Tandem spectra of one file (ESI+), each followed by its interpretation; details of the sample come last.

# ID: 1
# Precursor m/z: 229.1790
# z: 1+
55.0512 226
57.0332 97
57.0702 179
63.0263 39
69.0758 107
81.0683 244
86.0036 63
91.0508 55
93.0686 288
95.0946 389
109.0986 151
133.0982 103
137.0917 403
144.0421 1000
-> Ion formula probably C13H25O3+. This ion alone may not settle the call. Some main peaks are unassigned, so the spectrum may be mixed. RT 20.8 min.

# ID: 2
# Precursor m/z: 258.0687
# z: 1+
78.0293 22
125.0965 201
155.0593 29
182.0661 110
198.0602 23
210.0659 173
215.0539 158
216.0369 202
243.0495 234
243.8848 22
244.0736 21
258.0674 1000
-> Losses from the precursor: CH4S to 210.0659. Composition C13H12N3OS+; not identified further. A better scan would help confirm this. RT 23.7 min.

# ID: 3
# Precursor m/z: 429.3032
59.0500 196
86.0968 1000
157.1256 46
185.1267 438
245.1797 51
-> Ion formula probably C21H41N4O5+. A better scan would help confirm this. RT 20.8 min.

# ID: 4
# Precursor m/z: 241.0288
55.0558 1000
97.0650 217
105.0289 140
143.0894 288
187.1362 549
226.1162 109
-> Composition C12H10NaO2S+; not identified further. This ion alone may not settle the call. RT 21.0 min.

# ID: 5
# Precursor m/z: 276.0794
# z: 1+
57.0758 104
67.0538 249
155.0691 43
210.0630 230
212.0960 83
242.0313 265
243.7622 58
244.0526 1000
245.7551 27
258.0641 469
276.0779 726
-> Losses from the precursor: CH4O to 244.0526. Fragment formulas: 244.0526 C12H10N3OS+, 67.0538 C5H7+. [M+H]+ of C13H13N3O2S, probably Collismycin A, COc1cc(-c2ccccn2)nc(C=NO)c1SC. RT 23.8 min.
Ranked candidates for C13H13N3O2S [M+H]+: 80% Collismycin A, COc1cc(-c2ccccn2)nc(C=NO)c1SC | 20% not listed

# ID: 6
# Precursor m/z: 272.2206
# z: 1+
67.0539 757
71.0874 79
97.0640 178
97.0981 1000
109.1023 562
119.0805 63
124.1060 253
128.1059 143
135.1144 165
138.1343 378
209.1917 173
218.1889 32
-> Fragments: 109.1023 C8H13+, 67.0539 C5H7+. Ion formula probably C15H30NO3+. RT 24.3 min.

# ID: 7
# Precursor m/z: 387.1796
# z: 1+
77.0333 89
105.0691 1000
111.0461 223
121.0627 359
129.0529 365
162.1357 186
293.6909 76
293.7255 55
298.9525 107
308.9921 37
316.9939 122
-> Fragments: 129.0529 C6H9O3+, 121.0627 C8H9O+, 105.0691 C8H9+. Ion C22H27O6+, likely [M+H]+ of C22H26O6; structure open. RT 23.9 min.
Ranked candidates for C22H26O6 [M+H]+: 43% Cc1ccc(C2OC3COC(c4ccc(C)cc4)OC3C(C(O)CO)O2)cc1 | 11% Cc1ccc(C2OC3COC(c4ccccc4C)OC3C(C(O)CO)O2)cc1 | 9% Cc1cccc(C2OC3COC(c4cccc(C)c4)OC3C(C(O)CO)O2)c1 | 4% Cc1ccccc1C1OC2COC(c3ccccc3C)OC2C(C(O)CO)O1 | 33% not listed

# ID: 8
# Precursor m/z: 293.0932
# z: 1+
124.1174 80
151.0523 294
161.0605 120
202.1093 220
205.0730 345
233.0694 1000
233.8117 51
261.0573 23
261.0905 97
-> Losses from the precursor: C2H4O2 to 233.0694. Ion C17H13N2O3+, likely [M+H]+ of C17H12N2O3; structure open. A better scan would help confirm this. RT 24.9 min.
Ranked candidates for C17H12N2O3 [M+H]+: 19% Phaitanthrin e, COC(=O)c1c2ccccc2n2c(=O)c3ccccc3[nH]c12 | 81% not listed

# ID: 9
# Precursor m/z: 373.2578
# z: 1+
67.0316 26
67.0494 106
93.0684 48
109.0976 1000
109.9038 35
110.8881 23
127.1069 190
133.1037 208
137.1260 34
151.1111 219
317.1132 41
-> Ion formula probably C20H37O6+. A better scan would help confirm this. Some main peaks are unassigned, so the spectrum may be mixed. RT 24.7 min.

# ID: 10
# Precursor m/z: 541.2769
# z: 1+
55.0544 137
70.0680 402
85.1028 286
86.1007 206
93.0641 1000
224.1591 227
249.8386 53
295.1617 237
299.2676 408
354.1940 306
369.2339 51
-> Ion formula probably C24H46O11P+. This ion alone may not settle the call. Some main peaks are unassigned, so the spectrum may be mixed. RT 24.9 min.

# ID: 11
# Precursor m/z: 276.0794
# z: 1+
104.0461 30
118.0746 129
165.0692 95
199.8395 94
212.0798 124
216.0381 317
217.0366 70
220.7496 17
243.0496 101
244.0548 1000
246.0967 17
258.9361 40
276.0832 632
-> Losses from the precursor: CH4O to 244.0548. [M+H]+ of C13H13N3O2S, probably Collismycin A, COc1cc(-c2ccccn2)nc(C=NO)c1SC. A better scan would help confirm this. RT 24.2 min.
Ranked candidates for C13H13N3O2S [M+H]+: 78% Collismycin A, COc1cc(-c2ccccn2)nc(C=NO)c1SC | 22% not listed

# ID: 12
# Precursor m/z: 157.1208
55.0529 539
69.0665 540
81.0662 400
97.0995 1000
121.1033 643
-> Losses from the precursor: C2H4O2 to 97.0995. Peaks explained: 97.0995 C7H13+, 55.0529 C4H7+. Ion formula probably C9H17O2+. RT 21.2 min.

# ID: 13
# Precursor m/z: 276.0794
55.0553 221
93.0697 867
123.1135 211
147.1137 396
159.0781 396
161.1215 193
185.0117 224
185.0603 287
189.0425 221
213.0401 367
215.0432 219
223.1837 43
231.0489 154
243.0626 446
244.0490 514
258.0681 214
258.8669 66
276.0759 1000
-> Losses from the precursor: H2O to 258.0681. Fragments with one fitting formula: 55.0553 C4H7+. No confident formula. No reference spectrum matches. RT 21.9 min.

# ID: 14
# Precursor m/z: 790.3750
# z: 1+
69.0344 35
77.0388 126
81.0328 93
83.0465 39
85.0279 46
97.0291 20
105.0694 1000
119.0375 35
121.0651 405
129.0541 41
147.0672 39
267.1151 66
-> Ion C44H56NO12+, likely [2M+NH4]+ of C22H26O6; structure open. This ion alone may not settle the call. RT 24.2 min.

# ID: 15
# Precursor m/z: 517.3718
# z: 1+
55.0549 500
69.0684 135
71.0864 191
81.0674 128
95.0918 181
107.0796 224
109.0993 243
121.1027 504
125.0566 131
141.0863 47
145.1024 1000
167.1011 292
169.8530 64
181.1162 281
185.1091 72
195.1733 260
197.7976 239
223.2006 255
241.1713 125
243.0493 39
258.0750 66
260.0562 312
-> Fragments with one fitting formula: 121.1027 C9H13+, 107.0796 C3H11N2O2+, 71.0864 C5H11+, 69.0684 C5H9+, 55.0549 C4H7+. No confident formula. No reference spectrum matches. RT 22.9 min.

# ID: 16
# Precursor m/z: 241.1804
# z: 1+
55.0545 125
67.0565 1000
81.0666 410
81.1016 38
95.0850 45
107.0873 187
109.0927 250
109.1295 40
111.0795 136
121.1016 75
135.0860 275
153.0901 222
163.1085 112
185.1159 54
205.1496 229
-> Ion formula probably C14H25O3+. A better scan would help confirm this. Some main peaks are unassigned, so the spectrum may be mixed. RT 22.5 min.

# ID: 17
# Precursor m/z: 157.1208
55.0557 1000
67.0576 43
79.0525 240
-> Ion formula probably C9H17O2+. A better scan would help confirm this. RT 21.0 min.
Ranked candidates for C9H16O2 [M+H]+: 15% Allyl hexanoate, C=CCOC(=O)CCCCC | 3% Hept-trans-2-en-1-yl acetate, CCCCC=CCOC(C)=O | 82% not listed

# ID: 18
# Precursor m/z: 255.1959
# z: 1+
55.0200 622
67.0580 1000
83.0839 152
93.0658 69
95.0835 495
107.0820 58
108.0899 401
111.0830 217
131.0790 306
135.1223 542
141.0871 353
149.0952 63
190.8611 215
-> Ion formula probably C15H27O3+. A better scan would help confirm this. Some main peaks are unassigned, so the spectrum may be mixed. RT 25.0 min.

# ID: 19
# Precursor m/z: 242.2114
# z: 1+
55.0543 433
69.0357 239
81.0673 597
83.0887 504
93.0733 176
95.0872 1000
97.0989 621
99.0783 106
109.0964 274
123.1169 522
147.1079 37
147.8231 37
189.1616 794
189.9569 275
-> Composition C14H28NO2+; not identified further. A better scan would help confirm this. Some main peaks are unassigned, so the spectrum may be mixed. RT 24.5 min.

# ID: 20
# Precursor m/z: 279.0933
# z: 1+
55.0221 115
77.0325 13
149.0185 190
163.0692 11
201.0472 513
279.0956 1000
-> Losses from the precursor: C6H6 to 201.0472. Tentatively Triphenylphosphine oxide, O=P(c1ccccc1)(c1ccccc1)c1ccccc1 (C18H15OP, [M+H]+). Likely class: Benzene and substituted derivatives. RT 22.0 min.
Ranked candidates for C18H15OP [M+H]+: 56% Triphenylphosphine oxide, O=P(c1ccccc1)(c1ccccc1)c1ccccc1 | 44% not listed

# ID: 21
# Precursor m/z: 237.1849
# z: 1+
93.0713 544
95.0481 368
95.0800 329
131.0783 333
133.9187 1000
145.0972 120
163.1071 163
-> Ion formula probably C15H25O2+. A better scan would help confirm this. Some main peaks are unassigned, so the spectrum may be mixed. RT 24.0 min.

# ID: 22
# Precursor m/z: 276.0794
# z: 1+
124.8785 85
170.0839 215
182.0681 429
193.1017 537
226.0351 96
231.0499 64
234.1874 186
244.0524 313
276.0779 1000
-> Losses from the precursor: CH4O to 244.0524. Composition C13H14N3O2S+; not identified further. A better scan would help confirm this. RT 21.3 min.

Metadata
Source: Streptomyces sp.
MS platform: 6530A Q-TOF LC/MS
Study design: Extracts of environmental Streptomyces and Nocardia actinobacterial isolates from Mexico were profiled by LC-MS/MS for natural products discovery. The design is a survey of isolates without treatment groups.
Latitude and longitude as deposited: 26.59 N, 102.03 W
Data set: Mexican Actinobacterial Isolates
